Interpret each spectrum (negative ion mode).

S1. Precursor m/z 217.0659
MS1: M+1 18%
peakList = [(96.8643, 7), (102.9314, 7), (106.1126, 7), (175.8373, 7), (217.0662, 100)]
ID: Best ion formula, uncertain: C16H9O-. Retention time: 0.4 min. CE 77.

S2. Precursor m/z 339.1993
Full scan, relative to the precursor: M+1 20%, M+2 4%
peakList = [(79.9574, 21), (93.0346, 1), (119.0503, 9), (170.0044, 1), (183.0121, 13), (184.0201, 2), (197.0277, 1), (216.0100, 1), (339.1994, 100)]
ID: Probably not a sample metabolite as such: calcium adduct ion, CaC13H35N2O3S-. Retention time: 0.6 min. CE 77.

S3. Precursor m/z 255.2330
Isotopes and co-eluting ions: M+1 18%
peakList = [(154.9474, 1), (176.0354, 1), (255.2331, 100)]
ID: Ion formula C16H31O2-; adduct and structure open. This scan alone may not settle the call. Retention time: 0.6 min. CE 77.

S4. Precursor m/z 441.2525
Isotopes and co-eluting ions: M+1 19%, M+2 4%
peakList = [(79.9573, 26), (95.9523, 10), (96.9601, 51, "HO4S-"), (122.9758, 3, "C2H3O4S-"), (441.2523, 100, "C20H41O8S- (precursor)")]
ID: Tentatively CCCCCCCCCCCCOCCOCCOCCOCCOS(=O)(=O)O or a related isomer (C20H42O8S, [M-H]-). Class: Organic sulfuric acids and derivatives. Retention time: 0.6 min. CE 77.
Chance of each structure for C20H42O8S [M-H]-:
  CCCCCCCCCCCCOCCOCCOCCOCCOS(=O)(=O)O 0.57
  other 0.43

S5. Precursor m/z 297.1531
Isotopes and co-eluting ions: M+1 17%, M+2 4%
peakList = [(79.9574, 22), (93.0346, 1, "C6H5O-"), (119.0503, 10, "C8H7O-"), (183.0121, 16, "C8H7O3S-"), (184.0201, 1), (197.0276, 1), (198.0359, 1), (216.0099, 1), (297.1529, 100, "C16H25O3S- (precursor)")]
ID: Tentatively 4-decan-3-ylbenzenesulfonic acid, CCCCCCCC(CC)c1ccc(S(=O)(=O)O)cc1 or a related isomer (C16H26O3S, [M-H]-). Class: Benzene and substituted derivatives. Retention time: 0.6 min. CE 77.
Chance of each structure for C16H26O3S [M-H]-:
  4-decan-3-ylbenzenesulfonic acid, CCCCCCCC(CC)c1ccc(S(=O)(=O)O)cc1 0.26
  4-decan-5-ylbenzenesulfonic acid, CCCCCC(CCCC)c1ccc(S(=O)(=O)O)cc1 0.13
  C10-LAS, CCCCCCC(CCC)c1ccc(S(=O)(=O)O)cc1 0.10
  4-decan-2-ylbenzenesulfonic acid, CCCCCCCCC(C)c1ccc(S(=O)(=O)O)cc1 0.09
  other 0.42

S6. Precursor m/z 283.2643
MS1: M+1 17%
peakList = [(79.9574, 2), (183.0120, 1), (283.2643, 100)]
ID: Ion formula C18H35O2-; adduct and structure open. Retention time: 0.6 min. CE 77.

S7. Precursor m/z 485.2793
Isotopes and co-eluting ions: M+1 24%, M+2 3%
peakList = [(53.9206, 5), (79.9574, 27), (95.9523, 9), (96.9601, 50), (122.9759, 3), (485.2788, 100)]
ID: Formula candidates: C22H45O9S- (score 0.88, explains 86%). Assuming C22H45O9S-: peaks explained: 122.9759 C2H3O4S-, 96.9601 HO4S-. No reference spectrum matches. Retention time: 0.6 min. CE 77.

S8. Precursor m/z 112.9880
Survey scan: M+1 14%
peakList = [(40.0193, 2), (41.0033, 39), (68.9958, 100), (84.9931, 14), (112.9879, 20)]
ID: C4HO4-; most likely C4H2O4 as [M-H]-. No structure assigned. Retention time: 0.6 min. CE 77.

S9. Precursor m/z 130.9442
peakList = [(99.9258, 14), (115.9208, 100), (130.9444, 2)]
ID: Reads as inorganic or metal-containing ion. Retention time: 0.6 min. CE 77.

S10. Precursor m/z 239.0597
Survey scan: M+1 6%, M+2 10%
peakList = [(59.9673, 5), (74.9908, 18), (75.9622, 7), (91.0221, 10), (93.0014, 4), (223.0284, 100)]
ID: Formula candidates: C8H15O6S- (score 0.89, explains 95%). The first would be C8H16O6S as [M-H]-. Assuming C8H15O6S-: assigned ions: 223.0284 C7H11O6S-, 93.0014 C2H5O2S-, 91.0221 C3H7OS-, 74.9908 C2H3OS-. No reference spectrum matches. Retention time: 0.6 min. CE 77.

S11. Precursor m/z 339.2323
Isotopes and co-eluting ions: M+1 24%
peakList = [(163.1128, 100, "C11H15O-"), (339.2324, 74, "C23H31O2- (precursor)")]
ID: Likely 2,2`-Methylenebis(6-tert-butyl-p-cresol), Cc1cc(Cc2cc(C)cc(C(C)(C)C)c2O)c(O)c(C(C)(C)C)c1 (C23H32O2, [M-H]-). Class: Benzene and substituted derivatives. This scan alone may not settle the call. Retention time: 0.6 min. CE 77.
Chance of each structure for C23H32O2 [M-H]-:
  2,2`-Methylenebis(6-tert-butyl-p-cresol), Cc1cc(Cc2cc(C)cc(C(C)(C)C)c2O)c(O)c(C(C)(C)C)c1 0.80
  other 0.20

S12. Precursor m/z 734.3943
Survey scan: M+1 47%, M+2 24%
peakList = [(189.1285, 2), (232.1343, 34, "C14H18NO2-"), (318.1460, 8, "C16H20N3O4-"), (508.2815, 100, "C29H38N3O5-"), (509.2850, 4), (698.4171, 13, "C42H56N3O6- (HCl lost)")]
ID: Likely Antioxidant TH-1790, Cc1cc(C(C)(C)C)c(O)c(C)c1Cn1c(=O)n(Cc2c(C)cc(C(C)(C)C)c(O)c2C)c(=O)n(Cc2c(C)cc(C(C)(C)C)c(O)c2C)c1=O or a close isomer (C42H57N3O6, [M+Cl]-). Class: Benzene and substituted derivatives. Retention time: 0.6 min. CE 77.
Chance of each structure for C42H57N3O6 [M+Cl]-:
  Antioxidant TH-1790, Cc1cc(C(C)(C)C)c(O)c(C)c1Cn1c(=O)n(Cc2c(C)cc(C(C)(C)C)c(O)c2C)c(=O)n(Cc2c(C)cc(C(C)(C)C)c(O)c2C)c1=O 0.37
  CCCCc1cc(C)c(Cn2c(=O)n(Cc3c(C)cc(CCCC)c(O)c3C)c(=O)n(Cc3c(C)cc(CCCC)c(O)c3C)c2=O)c(C)c1O 0.10
  Cc1c(O)cc(C(C)(C)C)c(C)c1Cn1c(=O)n(Cc2c(C)c(O)cc(C(C)(C)C)c2C)c(=O)n(Cc2c(C)c(O)cc(C(C)(C)C)c2C)c1=O 0.10
  CCC(C)c1cc(C)c(Cn2c(=O)n(Cc3c(C)cc(C(C)CC)c(O)c3C)c(=O)n(Cc3c(C)cc(C(C)CC)c(O)c3C)c2=O)c(C)c1O 0.05
  CC(C)c1cc(Cn2c(=O)n(Cc3cc(C(C)C)c(O)c(C(C)C)c3)c(=O)n(Cc3cc(C(C)C)c(O)c(C(C)C)c3)c2=O)cc(C(C)C)c1O 0.05
  other 0.33

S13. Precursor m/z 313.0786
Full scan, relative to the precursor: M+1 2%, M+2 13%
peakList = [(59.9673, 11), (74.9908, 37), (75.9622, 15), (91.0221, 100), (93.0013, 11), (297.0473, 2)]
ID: Formula candidates: C11H21O6S2- (score 0.78, explains 100%). The first would be C11H22O6S2 as [M-H]-. Assuming C11H21O6S2-: main product ions: 93.0013 C2H5O2S-, 91.0221 C3H7OS-, 74.9908 C2H3OS-. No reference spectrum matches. Retention time: 0.6 min. CE 77.

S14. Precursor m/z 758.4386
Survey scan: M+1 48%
peakList = [(189.1286, 3), (232.1344, 42, "C14H18NO2-"), (318.1461, 9, "C16H20N3O4-"), (508.2817, 100, "C29H38N3O5-"), (509.2850, 4), (698.4172, 5, "C42H56N3O6- (C2H4O2 lost)")]
ID: Tentatively Antioxidant TH-1790, Cc1cc(C(C)(C)C)c(O)c(C)c1Cn1c(=O)n(Cc2c(C)cc(C(C)(C)C)c(O)c2C)c(=O)n(Cc2c(C)cc(C(C)(C)C)c(O)c2C)c1=O (C42H57N3O6, [M+CH3COO]-). Retention time: 0.6 min. CE 77.
Chance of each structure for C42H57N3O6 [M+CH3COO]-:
  Antioxidant TH-1790, Cc1cc(C(C)(C)C)c(O)c(C)c1Cn1c(=O)n(Cc2c(C)cc(C(C)(C)C)c(O)c2C)c(=O)n(Cc2c(C)cc(C(C)(C)C)c(O)c2C)c1=O 0.50
  CCCCc1cc(C)c(Cn2c(=O)n(Cc3c(C)cc(CCCC)c(O)c3C)c(=O)n(Cc3c(C)cc(CCCC)c(O)c3C)c2=O)c(C)c1O 0.08
  Cc1c(O)cc(C(C)(C)C)c(C)c1Cn1c(=O)n(Cc2c(C)c(O)cc(C(C)(C)C)c2C)c(=O)n(Cc2c(C)c(O)cc(C(C)(C)C)c2C)c1=O 0.07
  Cc1cc(CC(C)C)c(O)c(C)c1Cn1c(=O)n(Cc2c(C)cc(CC(C)C)c(O)c2C)c(=O)n(Cc2c(C)cc(CC(C)C)c(O)c2C)c1=O 0.06
  CCC(C)c1cc(C)c(Cn2c(=O)n(Cc3c(C)cc(C(C)CC)c(O)c3C)c(=O)n(Cc3c(C)cc(C(C)CC)c(O)c3C)c2=O)c(C)c1O 0.04
  other 0.25

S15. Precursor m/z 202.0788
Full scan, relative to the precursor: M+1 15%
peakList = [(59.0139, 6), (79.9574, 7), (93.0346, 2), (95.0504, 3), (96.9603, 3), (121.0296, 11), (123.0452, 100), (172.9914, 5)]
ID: Formula: undetermined. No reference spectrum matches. Retention time: 0.6 min. CE 77.

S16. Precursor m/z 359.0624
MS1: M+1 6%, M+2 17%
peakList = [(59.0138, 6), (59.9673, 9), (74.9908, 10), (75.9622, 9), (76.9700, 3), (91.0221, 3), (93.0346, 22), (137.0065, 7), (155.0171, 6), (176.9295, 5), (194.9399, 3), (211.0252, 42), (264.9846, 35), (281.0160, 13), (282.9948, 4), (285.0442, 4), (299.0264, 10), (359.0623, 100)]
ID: Precursor loses C6H6 to 281.0160. Fragments with one fitting formula: 93.0346 C6H5O-, 59.0138 C2H3O2-. Possible markers: 93.0346 (phenolate). Formula: undetermined. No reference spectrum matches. Retention time: 0.6 min. CE 77.

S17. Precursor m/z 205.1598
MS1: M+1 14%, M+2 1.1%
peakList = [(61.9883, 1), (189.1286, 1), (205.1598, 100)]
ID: Ion formula C14H21O-; adduct and structure open. Retention time: 0.6 min. CE 77.

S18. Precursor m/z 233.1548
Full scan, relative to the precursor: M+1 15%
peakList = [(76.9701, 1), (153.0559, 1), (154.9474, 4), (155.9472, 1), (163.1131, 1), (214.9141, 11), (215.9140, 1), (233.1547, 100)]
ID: Reads as inorganic or metal-containing ion. Retention time: 0.6 min. CE 77.

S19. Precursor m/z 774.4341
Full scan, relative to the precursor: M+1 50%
peakList = [(96.9601, 5), (204.1393, 12, "C13H18NO-"), (232.1342, 10, "C14H18NO2-"), (318.1462, 8, "C16H20N3O4-"), (334.1411, 3), (399.2208, 10, "C27H29NO2-•"), (508.2820, 4, "C29H38N3O5-"), (524.2766, 100, "C29H38N3O6-"), (525.2800, 5)]
ID: Best ion formula, uncertain: C44H60N3O9-. Retention time: 0.6 min. CE 77.

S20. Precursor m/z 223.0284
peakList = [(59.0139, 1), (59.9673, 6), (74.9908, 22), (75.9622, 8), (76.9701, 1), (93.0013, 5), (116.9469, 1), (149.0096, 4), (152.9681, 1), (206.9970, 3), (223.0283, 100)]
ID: Formula candidates: C7H11O6S- (score 0.80, explains 91%). The first would be C7H12O6S as [M-H]-. Assuming C7H11O6S-: assigned ions: 206.9970 C6H7O6S-, 149.0096 C4H5O6-, 93.0013 C2H5O2S-, 74.9908 C2H3OS-, 59.0139 C2H3O2-. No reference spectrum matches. Retention time: 0.6 min. CE 77.

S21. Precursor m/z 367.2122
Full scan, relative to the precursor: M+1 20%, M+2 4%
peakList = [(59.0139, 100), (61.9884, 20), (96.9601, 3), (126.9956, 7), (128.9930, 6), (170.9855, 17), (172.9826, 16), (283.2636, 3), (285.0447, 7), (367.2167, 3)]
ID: Fragments with one fitting formula: 59.0139 C2H3O2-. Formula candidates: C20H31O6- (score 0.49, explains 25%). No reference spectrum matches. Retention time: 0.6 min. CE 77.

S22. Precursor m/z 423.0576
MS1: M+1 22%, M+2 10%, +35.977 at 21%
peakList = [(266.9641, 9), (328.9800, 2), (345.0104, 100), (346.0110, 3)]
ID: Precursor loses C6H6 to 345.0104. Formula candidates: C22H16ClN2O3S- (score 0.34, explains 94%). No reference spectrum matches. Retention time: 0.6 min. CE 77.

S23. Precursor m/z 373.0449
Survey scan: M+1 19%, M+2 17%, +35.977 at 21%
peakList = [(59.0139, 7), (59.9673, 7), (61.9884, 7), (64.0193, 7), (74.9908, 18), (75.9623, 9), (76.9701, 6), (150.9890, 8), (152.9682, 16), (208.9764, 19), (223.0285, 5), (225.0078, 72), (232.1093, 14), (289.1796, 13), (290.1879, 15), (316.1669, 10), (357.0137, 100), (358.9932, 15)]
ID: Fragments with one fitting formula: 64.0193 C4H2N-, 59.0139 C2H3O2-. Formula candidates: C15H18ClN2O3S2- (score 0.10, explains 76%). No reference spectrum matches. Retention time: 0.6 min. CE 77.

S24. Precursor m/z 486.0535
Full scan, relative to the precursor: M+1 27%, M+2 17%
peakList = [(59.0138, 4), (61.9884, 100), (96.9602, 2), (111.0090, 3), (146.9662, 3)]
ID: Formula candidates: C22H17ClN3O6S- (score 0.13, explains 95%). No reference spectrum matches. Retention time: 0.6 min. CE 77.

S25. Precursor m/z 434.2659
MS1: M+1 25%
peakList = [(59.0139, 10, "C2H3O2-"), (374.2447, 100, "C21H32N3O3- (C2H4O2 lost)"), (375.2480, 3)]
ID: C23H36N3O5-; most likely C21H33N3O3 as [M+CH3COO]-. No structure assigned. Class: Benzene and substituted derivatives. Retention time: 0.7 min. CE 77.
Chance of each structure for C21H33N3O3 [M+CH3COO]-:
  CC(C)(C)C(=O)Nc1cc(NC(=O)C(C)(C)C)cc(NC(=O)C(C)(C)C)c1 0.49
  N-[3,5-bis(3-methylbutanoylamino)phenyl]-3-methylbutanamide, CC(C)CC(=O)Nc1cc(NC(=O)CC(C)C)cc(NC(=O)CC(C)C)c1 0.04
  other 0.47

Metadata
Source: Mus musculus
Mass spectrometer: Thermo orbitrap exploris 240
Treatment: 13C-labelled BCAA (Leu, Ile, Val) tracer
Time: 2 h
Material: differentiated brown adipocytes
Genotype: control (empty vector)
Sample: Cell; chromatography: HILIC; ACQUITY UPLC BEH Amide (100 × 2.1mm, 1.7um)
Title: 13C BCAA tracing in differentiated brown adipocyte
